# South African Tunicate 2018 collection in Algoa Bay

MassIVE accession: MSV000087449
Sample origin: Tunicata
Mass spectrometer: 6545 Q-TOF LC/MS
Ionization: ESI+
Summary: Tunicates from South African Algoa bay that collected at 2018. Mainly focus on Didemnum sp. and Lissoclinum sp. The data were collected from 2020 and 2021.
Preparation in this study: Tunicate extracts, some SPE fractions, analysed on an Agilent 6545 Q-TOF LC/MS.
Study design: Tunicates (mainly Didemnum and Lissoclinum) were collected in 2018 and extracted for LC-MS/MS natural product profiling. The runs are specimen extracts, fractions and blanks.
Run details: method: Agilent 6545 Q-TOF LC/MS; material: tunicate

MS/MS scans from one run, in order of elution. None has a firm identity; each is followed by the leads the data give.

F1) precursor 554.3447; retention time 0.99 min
104.106 21
184.073 100 C5H15NO4P+
185.078 6
258.107 2
363.287 4
364.287 2
370.162 2
381.302 4
382.301 2
412.201 2
520.340 8
554.348 11 C26H53NO9P+ precursor
Result: Tentatively the lipid PC 18:0;O (C26H52NO9P, [M+H]+). A better scan would help confirm this.

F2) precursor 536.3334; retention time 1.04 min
104.106 12 C5H14NO+
184.073 100 C5H15NO4P+
185.077 7
520.339 4
536.334 5 C26H51NO8P+ precursor
Result: Tentatively the lipid LPC 18:2;O (C26H50NO8P, [M+H]+).

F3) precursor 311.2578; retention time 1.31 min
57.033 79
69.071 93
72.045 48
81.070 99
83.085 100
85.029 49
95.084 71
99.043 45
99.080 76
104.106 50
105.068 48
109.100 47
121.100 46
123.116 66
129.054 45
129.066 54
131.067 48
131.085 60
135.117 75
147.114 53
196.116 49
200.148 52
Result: Low-mass fragments fit 135.117 C10H15+, 104.106 C5H14NO+, 85.029 C4H5O2+, 83.085 C6H11+, 81.070 C6H9+, 72.045 C3H6NO+, 57.033 C3H5O+.

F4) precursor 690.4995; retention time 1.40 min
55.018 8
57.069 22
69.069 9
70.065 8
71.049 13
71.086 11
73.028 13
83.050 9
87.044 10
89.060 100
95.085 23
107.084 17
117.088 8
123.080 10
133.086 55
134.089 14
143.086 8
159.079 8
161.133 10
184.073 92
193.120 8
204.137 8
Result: Low-mass fragments fit 161.133 C12H17+, 143.086 C11H11+, 89.060 C4H9O2+, 87.044 C4H7O2+, 83.050 C5H7O+, 73.028 C3H5O2+, 71.086 C5H11+, 70.065 C4H8N+, 69.069 C5H9+, 57.069 C4H9+, 55.018 C3H3O+.

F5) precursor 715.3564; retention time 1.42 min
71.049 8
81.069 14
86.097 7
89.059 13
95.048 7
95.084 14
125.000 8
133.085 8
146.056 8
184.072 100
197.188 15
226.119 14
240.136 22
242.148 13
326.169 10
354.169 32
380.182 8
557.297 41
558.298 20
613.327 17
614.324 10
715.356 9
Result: Low-mass fragments fit 86.097 C5H12N+, 81.069 C6H9+.

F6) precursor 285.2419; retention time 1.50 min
55.055 23 C4H7+
56.049 16
57.033 67 C3H5O+
57.070 99 C4H9+
67.053 21
70.042 17
71.086 63 C5H11+
77.038 16 C6H5+
79.054 21 C6H7+
81.070 37 C6H9+
83.083 16
85.065 21 C5H9O+
91.054 100 C7H7+
93.069 18 C7H9+
94.071 18
105.070 29 C8H9+
118.071 14
133.104 16
141.067 16
158.107 16
161.059 92
183.115 21
Result: Tentative composition C17H33O3+.

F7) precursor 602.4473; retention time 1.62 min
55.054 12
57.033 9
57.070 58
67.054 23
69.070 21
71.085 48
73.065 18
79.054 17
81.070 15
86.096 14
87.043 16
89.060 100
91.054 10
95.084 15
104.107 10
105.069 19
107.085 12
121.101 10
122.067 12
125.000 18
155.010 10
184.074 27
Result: Low-mass fragments fit 121.101 C9H13+, 107.085 C8H11+, 104.107 C5H14NO+, 91.054 C7H7+, 89.060 C4H9O2+, 86.096 C5H12N+, 81.070 C6H9+, 79.054 C6H7+, 73.065 C4H9O+, 71.085 C5H11+, 69.070 C5H9+, 67.054 C5H7+, 57.070 C4H9+, 57.033 C3H5O+, 55.054 C4H7+.

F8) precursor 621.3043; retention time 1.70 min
93.069 5
117.069 4 C9H9+
119.085 4
129.055 8 C6H9O3+
155.009 3
159.117 4 C12H15+
171.115 5
173.018 4
177.124 3
184.072 15 C9H12O4+•
189.162 6
203.178 11
245.225 5 C18H29+
261.037 4 C6H14O9P+
269.226 21 C20H29+
270.228 9
271.241 4
287.237 9 C20H31O+
336.079 5
361.273 100 C23H37O3+
362.277 34
604.288 4
Result: Likely the lipid LPI 20:4 (C29H49O12P, [M+H]+).
